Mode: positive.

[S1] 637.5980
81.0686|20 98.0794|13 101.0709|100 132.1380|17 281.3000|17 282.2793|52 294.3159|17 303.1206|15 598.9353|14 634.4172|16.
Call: Fragments with one fitting formula: 132.1380 C7H18NO+, 101.0709 C4H9N2O+. No confident formula. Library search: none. RT = 14.3 min

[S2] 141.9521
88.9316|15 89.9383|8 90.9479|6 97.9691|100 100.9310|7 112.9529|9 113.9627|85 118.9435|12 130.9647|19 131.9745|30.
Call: Likely inorganic or metal-containing ion. Estimated probability 0.80. RT = 15.0 min

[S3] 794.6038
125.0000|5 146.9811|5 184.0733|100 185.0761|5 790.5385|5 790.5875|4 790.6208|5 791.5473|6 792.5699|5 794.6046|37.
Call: Likely formula C46H84NO7P ([M+H]+, ion C46H85NO7P+). Likely class: Glycerophospholipids. A better scan would help confirm this. Estimated probability 0.88. RT = 13.3 min.
Assigned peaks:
- 794.6046 C46H85NO7P+ precursor
- 184.0733 C5H15NO4P+
- 125.0000 C2H6O4P+

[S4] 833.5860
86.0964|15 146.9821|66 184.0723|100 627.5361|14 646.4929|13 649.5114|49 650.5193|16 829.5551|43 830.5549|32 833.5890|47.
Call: Probably PC 40:7, C48H82NO8P, as [M+H]+. The selected precursor is its M+1 isotope peak. Estimated probability 0.82. RT = 14.2 min

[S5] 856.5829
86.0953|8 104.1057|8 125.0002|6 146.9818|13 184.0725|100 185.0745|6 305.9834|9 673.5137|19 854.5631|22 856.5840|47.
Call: Ion formula probably C50H83NO8P+. Likely class: Glycerophospholipids. Estimated probability 0.74. RT = 13.0 min.
Assigned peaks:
- 856.5840 C50H83NO8P+ precursor
- 673.5137 C38H74O7P+
- 184.0725 C5H15NO4P+
- 125.0002 C2H6O4P+

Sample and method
Organism or sample type: Homo sapiens
Instrument: maXis 4G
Preparation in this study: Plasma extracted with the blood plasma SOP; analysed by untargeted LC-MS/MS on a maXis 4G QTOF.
Clinical group: liver cirrhosis
Material: blood plasma
Data set: Nobel twin study blood plasma
